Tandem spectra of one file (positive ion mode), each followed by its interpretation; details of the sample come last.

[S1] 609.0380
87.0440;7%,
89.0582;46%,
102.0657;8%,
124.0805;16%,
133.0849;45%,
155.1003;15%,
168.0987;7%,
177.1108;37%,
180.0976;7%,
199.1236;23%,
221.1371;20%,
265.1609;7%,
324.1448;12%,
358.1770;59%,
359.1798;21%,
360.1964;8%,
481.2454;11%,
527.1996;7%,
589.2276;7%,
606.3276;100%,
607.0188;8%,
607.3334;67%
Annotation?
Fragments with one fitting formula: 102.0657 C3H8N3O+, 87.0440 C4H7O2+. Elutes at 4.1 min.

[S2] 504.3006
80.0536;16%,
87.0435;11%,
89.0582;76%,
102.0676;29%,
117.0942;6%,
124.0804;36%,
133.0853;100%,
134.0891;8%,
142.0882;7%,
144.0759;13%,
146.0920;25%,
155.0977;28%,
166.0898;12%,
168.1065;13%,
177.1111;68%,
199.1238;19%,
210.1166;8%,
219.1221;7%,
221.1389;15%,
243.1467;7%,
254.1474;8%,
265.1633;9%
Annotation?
Ion formula probably C21H46NO12+. A better scan would help confirm this. Elutes at 3.9 min.

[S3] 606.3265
89.0584;3%,
133.0872;5%,
150.0930;3%,
166.0876;10%,
168.1014;7% C9H14NO2+,
177.1131;3%,
180.0971;4% C5H14N3O4+,
280.1441;3% C17H18N3O+,
312.1662;3% C13H22N5O4+,
317.1495;16% C17H21N2O4+,
318.1664;4% C13H24N3O6+,
340.1642;3% C19H22N3O3+,
356.1557;3% C14H22N5O6+,
358.1757;51% C19H24N3O4+,
359.1805;17%,
360.1869;3% C14H26N5O6+,
481.2402;9%,
482.2543;8% C28H36NO6+,
483.1986;3%,
584.6534;4%,
604.3137;5%,
606.3277;100% precursor
Identity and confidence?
C33H44N5O6+; most likely C33H43N5O6 as [M+H]+. No structure assigned. A better scan would help confirm this. Elutes at 4.0 min.

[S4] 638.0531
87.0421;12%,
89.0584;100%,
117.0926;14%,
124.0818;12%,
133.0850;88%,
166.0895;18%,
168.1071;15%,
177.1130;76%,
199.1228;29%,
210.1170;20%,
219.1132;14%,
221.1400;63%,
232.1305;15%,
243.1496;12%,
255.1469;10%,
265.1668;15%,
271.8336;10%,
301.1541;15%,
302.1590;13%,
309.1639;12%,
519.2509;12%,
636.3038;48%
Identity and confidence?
Unassigned. Elutes at 4.1 min.

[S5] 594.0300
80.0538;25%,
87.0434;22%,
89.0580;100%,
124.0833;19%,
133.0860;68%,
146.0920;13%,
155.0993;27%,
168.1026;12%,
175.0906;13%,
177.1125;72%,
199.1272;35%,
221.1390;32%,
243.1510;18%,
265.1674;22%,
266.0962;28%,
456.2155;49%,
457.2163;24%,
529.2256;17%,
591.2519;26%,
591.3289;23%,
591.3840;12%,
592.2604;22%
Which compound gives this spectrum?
Fragments with one fitting formula: 168.1026 C9H14NO2+, 133.0860 C6H13O3+, 87.0434 C4H7O2+. Elutes at 4.1 min.

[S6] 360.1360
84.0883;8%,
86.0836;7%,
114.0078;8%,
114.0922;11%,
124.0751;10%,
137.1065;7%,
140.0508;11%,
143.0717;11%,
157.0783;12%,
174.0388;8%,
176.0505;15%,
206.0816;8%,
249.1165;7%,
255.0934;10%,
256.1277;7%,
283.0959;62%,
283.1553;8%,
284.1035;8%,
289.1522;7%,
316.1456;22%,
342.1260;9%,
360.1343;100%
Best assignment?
Precursor loses H2O to 342.1260, CO2 to 316.1456. Fragments with one fitting formula: 137.1065 C8H13N2+. Elutes at 3.9 min.

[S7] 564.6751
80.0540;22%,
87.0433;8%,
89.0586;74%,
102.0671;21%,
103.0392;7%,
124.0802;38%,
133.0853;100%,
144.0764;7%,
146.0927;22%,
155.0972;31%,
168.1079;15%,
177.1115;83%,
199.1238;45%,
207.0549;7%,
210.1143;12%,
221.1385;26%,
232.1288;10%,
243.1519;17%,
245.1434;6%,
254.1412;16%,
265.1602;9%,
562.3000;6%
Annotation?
Fragments with one fitting formula: 103.0392 C4H7O3+, 89.0586 C4H9O2+, 87.0433 C4H7O2+. Elutes at 4.0 min.

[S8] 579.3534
80.0539;18%,
87.0410;18%,
89.0583;85%,
102.0671;25%,
103.0369;11%,
124.0803;31%,
133.0856;100%,
134.0874;11%,
146.0929;17%,
155.1007;30%,
177.1128;94%,
186.1187;8%,
190.1143;9%,
199.1266;16%,
221.1380;28%,
243.1579;17% C13H23O4+,
265.1628;16% C12H25O6+,
266.1666;8%,
309.1902;7% C14H29O7+,
576.6408;14%,
577.2776;7%,
577.3396;10%
Identity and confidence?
Ion formula probably C32H51O9+. A better scan would help confirm this. Elutes at 4.1 min.

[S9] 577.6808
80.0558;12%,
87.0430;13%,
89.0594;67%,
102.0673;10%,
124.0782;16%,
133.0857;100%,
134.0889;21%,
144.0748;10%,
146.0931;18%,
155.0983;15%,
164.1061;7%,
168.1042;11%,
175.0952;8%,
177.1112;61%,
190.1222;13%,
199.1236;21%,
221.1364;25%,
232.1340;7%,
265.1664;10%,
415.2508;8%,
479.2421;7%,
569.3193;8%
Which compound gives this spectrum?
Fragments with one fitting formula: 89.0594 C4H9O2+, 87.0430 C4H7O2+. Elutes at 4.0 min.

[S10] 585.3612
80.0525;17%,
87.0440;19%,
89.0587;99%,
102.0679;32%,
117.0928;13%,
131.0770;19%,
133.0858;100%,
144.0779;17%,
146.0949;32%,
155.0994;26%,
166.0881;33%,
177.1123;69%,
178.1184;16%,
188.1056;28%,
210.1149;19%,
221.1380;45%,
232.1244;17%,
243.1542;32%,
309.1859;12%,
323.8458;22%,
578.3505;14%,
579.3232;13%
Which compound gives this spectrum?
Fragments with one fitting formula: 89.0587 C4H9O2+, 87.0440 C4H7O2+. Elutes at 4.1 min.

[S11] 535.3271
80.0546;13%,
87.0427;12%,
89.0586;61%,
102.0671;17%,
124.0803;21%,
131.0697;8% C6H11O3+,
133.0853;100%,
134.0885;3%,
146.0929;14%,
155.0996;33%,
168.1079;9%,
177.1112;77%,
178.1216;3%,
188.1036;4%,
190.1177;4%,
199.1267;25%,
210.1134;5%,
221.1356;27%,
229.1509;5%,
243.1485;4%,
265.1671;12%,
397.2389;4%
Annotation?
Ion formula probably C30H47O8+. A better scan would help confirm this. Elutes at 4.0 min.

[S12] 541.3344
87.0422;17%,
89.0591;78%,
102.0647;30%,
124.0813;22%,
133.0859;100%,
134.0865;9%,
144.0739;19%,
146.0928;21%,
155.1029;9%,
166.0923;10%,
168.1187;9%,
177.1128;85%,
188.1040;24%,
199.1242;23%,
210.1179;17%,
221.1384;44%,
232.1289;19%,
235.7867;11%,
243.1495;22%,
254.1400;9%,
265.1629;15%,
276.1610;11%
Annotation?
Fragments with one fitting formula: 133.0859 C6H13O3+, 89.0591 C4H9O2+. Elutes at 4.0 min.

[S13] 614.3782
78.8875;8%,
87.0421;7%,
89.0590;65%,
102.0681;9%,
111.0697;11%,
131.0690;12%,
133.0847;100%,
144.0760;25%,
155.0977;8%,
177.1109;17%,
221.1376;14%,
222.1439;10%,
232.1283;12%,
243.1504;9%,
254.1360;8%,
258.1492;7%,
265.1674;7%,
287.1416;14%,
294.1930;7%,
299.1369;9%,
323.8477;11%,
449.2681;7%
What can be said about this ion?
Fragments with one fitting formula: 144.0760 C5H10N3O2+, 89.0590 C4H9O2+. Elutes at 4.1 min.

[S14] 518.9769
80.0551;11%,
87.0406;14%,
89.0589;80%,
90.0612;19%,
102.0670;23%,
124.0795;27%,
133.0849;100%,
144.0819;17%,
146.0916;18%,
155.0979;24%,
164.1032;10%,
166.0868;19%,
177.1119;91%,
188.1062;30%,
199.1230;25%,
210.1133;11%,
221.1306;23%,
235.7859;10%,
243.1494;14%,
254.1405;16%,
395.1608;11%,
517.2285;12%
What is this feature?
Fragments with one fitting formula: 166.0868 C9H12NO2+, 146.0916 C5H12N3O2+, 89.0589 C4H9O2+. Elutes at 4.0 min.

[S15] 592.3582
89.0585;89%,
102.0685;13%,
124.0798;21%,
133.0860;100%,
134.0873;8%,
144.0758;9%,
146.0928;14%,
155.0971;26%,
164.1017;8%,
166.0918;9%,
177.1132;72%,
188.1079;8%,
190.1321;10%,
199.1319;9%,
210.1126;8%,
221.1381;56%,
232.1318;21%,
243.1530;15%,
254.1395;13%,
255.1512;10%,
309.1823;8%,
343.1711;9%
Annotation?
Fragments with one fitting formula: 144.0758 C5H10N3O2+, 133.0860 C6H13O3+. Elutes at 4.1 min.

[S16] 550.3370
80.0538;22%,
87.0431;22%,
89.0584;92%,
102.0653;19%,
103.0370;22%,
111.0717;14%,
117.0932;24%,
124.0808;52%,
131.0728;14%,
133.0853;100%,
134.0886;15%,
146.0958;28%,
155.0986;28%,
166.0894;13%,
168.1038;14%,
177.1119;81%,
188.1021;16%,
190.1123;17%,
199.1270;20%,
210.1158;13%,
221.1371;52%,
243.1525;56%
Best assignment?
Fragments with one fitting formula: 146.0958 C10H12N+, 102.0653 C3H8N3O+, 87.0431 C4H7O2+. Elutes at 4.0 min.

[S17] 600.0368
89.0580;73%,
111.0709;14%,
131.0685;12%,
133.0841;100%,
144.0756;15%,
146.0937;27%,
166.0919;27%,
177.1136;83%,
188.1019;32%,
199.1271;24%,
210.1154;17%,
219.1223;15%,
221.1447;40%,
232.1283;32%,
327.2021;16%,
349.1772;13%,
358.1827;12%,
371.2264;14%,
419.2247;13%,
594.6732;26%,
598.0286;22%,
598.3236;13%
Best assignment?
Fragments with one fitting formula: 144.0756 C5H10N3O2+. Elutes at 4.1 min.

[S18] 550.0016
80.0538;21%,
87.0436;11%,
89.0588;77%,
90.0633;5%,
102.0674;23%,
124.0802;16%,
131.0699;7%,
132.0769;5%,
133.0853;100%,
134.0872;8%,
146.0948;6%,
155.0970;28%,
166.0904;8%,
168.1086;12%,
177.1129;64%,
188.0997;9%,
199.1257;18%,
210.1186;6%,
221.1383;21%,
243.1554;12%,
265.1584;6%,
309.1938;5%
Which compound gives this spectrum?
Fragments with one fitting formula: 89.0588 C4H9O2+, 87.0436 C4H7O2+. Elutes at 4.0 min.

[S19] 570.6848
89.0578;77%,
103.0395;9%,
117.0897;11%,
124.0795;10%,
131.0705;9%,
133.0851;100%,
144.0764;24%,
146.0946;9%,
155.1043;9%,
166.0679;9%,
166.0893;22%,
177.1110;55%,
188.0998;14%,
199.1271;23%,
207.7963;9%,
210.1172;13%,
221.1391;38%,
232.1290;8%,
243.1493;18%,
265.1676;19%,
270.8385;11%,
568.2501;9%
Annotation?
Fragments with one fitting formula: 131.0705 C6H11O3+, 103.0395 C4H7O3+. Elutes at 4.0 min.

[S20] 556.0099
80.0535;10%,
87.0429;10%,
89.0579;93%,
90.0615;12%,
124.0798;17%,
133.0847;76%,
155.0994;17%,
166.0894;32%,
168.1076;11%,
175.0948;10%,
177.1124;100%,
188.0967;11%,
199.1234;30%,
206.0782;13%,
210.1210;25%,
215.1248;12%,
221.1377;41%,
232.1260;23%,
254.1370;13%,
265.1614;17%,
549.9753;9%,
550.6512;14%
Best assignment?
Fragments with one fitting formula: 87.0429 C4H7O2+. Elutes at 4.0 min.

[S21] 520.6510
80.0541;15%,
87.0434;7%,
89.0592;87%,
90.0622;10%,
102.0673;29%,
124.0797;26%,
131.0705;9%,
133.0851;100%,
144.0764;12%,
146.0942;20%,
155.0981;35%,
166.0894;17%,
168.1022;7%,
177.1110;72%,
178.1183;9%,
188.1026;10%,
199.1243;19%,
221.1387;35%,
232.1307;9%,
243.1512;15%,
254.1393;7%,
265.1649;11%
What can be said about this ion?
Fragments with one fitting formula: 131.0705 C6H11O3+, 89.0592 C4H9O2+, 87.0434 C4H7O2+. Elutes at 4.0 min.

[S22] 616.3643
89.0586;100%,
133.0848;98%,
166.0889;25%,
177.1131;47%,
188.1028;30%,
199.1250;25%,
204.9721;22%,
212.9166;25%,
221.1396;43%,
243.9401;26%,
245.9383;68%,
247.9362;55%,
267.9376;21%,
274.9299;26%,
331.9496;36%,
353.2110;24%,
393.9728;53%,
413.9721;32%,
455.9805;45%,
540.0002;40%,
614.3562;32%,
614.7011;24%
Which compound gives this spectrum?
Ion formula probably C26H54N3O13+. A better scan would help confirm this. Some main peaks are unassigned, so the spectrum may be mixed. Elutes at 4.1 min.

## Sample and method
Species: Homo sapiens
Instrument: maXis impact HD
Study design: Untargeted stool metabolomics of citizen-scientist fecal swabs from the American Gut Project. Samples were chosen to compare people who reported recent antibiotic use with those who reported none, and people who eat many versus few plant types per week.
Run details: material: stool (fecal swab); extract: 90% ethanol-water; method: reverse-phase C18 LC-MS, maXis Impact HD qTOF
Study: American Gut Phase 1 - Metabolomics
